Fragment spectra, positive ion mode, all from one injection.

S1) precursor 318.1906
84.0823 : 57 C5H10N+ / 101.0619 : 82 C5H9O2+ / 107.0887 : 56 / 115.0375 : 59 / 123.0846 : 174 / 123.1202 : 60 / 124.0747 : 70 C7H10NO+ / 131.0036 : 86 / 161.0597 : 60 C10H9O2+ / 203.1040 : 58 / 214.1408 : 71 / 219.1159 : 137 / 222.1519 : 156 C13H20NO2+ / 225.0949 : 98 / 254.1408 : 91 C13H20NO4+ / 258.1713 : 999 C13H24NO4+ / 259.1761 : 190 / 316.1670 : 55 / 318.1906 : 178 C15H28NO6+ precursor
Interpretation: Best ion formula, uncertain: C15H28NO6+. This scan alone may not settle the call. Retention 2.7 min.

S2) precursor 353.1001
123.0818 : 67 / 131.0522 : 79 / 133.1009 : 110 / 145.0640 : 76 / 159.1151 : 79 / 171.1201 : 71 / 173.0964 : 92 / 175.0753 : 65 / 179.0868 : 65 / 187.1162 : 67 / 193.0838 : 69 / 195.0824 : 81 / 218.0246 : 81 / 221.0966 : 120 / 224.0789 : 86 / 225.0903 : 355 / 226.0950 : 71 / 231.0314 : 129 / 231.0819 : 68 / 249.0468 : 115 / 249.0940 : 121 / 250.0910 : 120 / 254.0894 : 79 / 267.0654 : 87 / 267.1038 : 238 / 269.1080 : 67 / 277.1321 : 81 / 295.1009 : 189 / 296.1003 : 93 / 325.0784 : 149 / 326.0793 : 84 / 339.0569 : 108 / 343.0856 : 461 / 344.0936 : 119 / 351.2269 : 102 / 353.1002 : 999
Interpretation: Best ion formula, uncertain: C18H18NaO6+. This scan alone may not settle the call. Retention 3.8 min.

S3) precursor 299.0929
105.0715 : 18 / 107.0500 : 79 C7H7O+ / 123.0795 : 25 / 127.0808 : 18 / 133.0655 : 117 C9H9O+ / 134.0672 : 27 / 135.0863 : 22 / 145.0623 : 44 / 147.1190 : 18 / 149.1001 : 23 / 155.0856 : 19 / 157.0186 : 26 / 157.1039 : 17 / 163.0315 : 18 / 165.0707 : 22 / 168.0582 : 18 / 171.0332 : 17 / 175.0323 : 19 / 183.0797 : 22 / 199.0169 : 20 / 211.0674 : 19 / 223.0962 : 17 / 225.0939 : 32 / 239.0715 : 999 C15H11O3+ / 240.0736 : 163 / 253.0924 : 24
Interpretation: C17H15O5+; most likely C17H14O5 as [M+H]+. No structure assigned. Retention 4.5 min.

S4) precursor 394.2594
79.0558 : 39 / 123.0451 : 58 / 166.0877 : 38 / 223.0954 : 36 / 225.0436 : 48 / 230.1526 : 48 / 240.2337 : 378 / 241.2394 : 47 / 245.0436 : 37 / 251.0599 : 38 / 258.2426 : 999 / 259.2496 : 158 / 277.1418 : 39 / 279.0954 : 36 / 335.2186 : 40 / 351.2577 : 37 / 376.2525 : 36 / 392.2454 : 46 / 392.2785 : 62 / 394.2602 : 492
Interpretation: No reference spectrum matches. Candidate ion formulas, none certain: C22H36NO5+, score 0.84. If right, neutral C22H35NO5, [M+H]+. Under C22H36NO5+: main product ions: 258.2426 C15H32NO2+, 240.2337 C15H30NO+. Retention 4.6 min.

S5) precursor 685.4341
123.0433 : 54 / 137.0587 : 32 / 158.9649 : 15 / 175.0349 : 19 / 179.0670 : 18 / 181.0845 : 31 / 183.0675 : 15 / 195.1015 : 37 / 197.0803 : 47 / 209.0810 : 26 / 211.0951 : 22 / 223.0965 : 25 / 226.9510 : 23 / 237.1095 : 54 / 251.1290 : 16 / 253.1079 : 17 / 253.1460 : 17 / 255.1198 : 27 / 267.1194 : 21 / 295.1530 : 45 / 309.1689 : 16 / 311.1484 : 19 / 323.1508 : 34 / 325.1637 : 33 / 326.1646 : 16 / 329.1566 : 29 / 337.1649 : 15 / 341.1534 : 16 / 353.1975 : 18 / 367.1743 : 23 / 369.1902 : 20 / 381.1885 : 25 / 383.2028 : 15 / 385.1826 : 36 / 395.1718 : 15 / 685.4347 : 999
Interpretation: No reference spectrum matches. Candidate ion formulas, none certain: C38H62NaO9+, score 0.09. Retention 10.9 min.

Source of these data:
Sample origin: Ceratotherium simum simum
Mass spectrometer: maXis
Study design: Untargeted metabolomics of fecal extracts from southern white rhinoceros sampled as numbered animals and wells.
This injection: material: feces; extract: methanol; method: C18 RP-UHPLC, positive mode, Bruker maXis Impact
Title: SD Zoo - TheWilds - Maxis
Accession: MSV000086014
